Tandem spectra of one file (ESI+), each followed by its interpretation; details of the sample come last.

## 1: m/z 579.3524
strong (>30%): 89.0585 102.0670 133.0854 177.1134 221.1396
medium (5-30%): 80.0527 87.0434 [C4H7O2+] 103.0401 124.0802 134.0905 155.0992 217.1054 [C10H17O5+] 265.1675 576.6459
Result: Ion formula probably C32H51O9+. This scan alone may not settle the call. Estimated probability 0.87. tR 3.9 min.

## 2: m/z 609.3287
strong (>30%): 180.1016 [C10H14NO2+] 303.1703 [C17H23N2O3+] 609.3291 [C33H45N4O7+ (precursor)]
medium (5-30%): 89.0595 103.0385 [C4H7O3+] 124.0757 [C7H10NO+] 133.0848 155.0968 177.1104 181.1056 221.1375 243.1521 304.1718 484.2437
Result: Ion C33H45N4O7+, likely [M+H]+ of C33H44N4O7; structure open. Class: Tetrapyrroles and derivatives. Estimated probability 0.81. tR 3.9 min.
Candidates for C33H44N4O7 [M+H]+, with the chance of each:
CCC1=C(C)C(Cc2[nH]c(Cc3[nH]c(CC4NC(=O)C(C)=C4CCO)c(C)c3CCC(=O)O)c(CCC(=O)O)c2C)NC1=O, p=0.30
CC=C1C(=O)NC(Cc2[nH]c(Cc3[nH]c(=CC4NC(=O)C(C)C4CC)c(=CO)c3CCC(=O)O)c(CCC(=O)O)c2C)C1C, p=0.04
CCC1C(=O)NC(Cc2[nH]c(Cc3[nH]c(C=C4NC(=O)C(C)C4CC)c(C)c3CCC(=O)O)c(CCC(=O)O)c2C)C1=CO, p=0.04
none of these, p=0.62

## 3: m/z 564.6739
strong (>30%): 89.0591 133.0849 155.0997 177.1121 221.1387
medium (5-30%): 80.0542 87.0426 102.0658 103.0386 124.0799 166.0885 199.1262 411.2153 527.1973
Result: Fragments with one fitting formula: 103.0386 C4H7O3+, 89.0591 C4H9O2+. tR 3.9 min.

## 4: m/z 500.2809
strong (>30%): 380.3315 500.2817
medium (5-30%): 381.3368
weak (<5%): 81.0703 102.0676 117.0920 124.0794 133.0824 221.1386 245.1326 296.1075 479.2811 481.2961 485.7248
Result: Ion formula probably C27H43NNaO4S+. This ion alone may not settle the call. tR 3.9 min.

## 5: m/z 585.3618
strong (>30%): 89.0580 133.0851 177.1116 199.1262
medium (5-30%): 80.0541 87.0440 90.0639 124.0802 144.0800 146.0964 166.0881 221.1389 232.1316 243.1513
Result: Fragments with one fitting formula: 146.0964 C10H12N+, 144.0800 C10H10N+, 87.0440 C4H7O2+. tR 3.9 min.

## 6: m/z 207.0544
strong (>30%): 179.0594 [C12H7N2+ (loss of CO)] 207.0541 [C13H7N2O+ (precursor)]
medium (5-30%): 180.0632 197.0722
weak (<5%): 88.9728 120.9821 128.0569 152.0478 153.0506 154.0540 171.0532 191.0636 193.0549 194.1035
Result: Ion formula C13H7N2O+; adduct and structure open. This scan alone may not settle the call. Estimated probability 0.97. tR 3.9 min.
Candidates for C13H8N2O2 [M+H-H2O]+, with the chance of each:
phenazine-1-carboxylic acid, O=C(O)c1cccc2nc3ccccc3nc12, p=0.30
none of these, p=0.70

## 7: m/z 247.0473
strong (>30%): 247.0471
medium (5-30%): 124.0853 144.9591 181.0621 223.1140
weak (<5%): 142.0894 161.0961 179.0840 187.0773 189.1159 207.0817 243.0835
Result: Ion formula C13H8N2NaO2+; adduct and structure open. This ion alone may not settle the call. tR 3.9 min.

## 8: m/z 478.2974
strong (>30%): 380.3310 [C27H42N+ (loss of H2O4S)] 398.3410 [C27H44NO+ (loss of SO3)] 478.2978 [C27H44NO4S+ (precursor)]
medium (5-30%): 381.3346 382.3417 399.3441
weak (<5%): 89.0589 133.0854 144.0767 188.1052 358.1523 359.1570
Result: Ion formula probably C27H44NO4S+. Class: Steroids and steroid derivatives. Estimated probability 0.63. tR 3.9 min.

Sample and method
Source: Homo sapiens
MS platform: maXis impact HD
Preparation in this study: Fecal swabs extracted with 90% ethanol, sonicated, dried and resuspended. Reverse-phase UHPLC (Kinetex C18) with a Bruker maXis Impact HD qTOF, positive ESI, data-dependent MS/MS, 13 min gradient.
Material: stool (fecal swab)
Extract: 90% ethanol-water
Method: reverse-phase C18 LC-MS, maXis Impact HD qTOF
Dataset: American Gut Phase 1 - Metabolomics
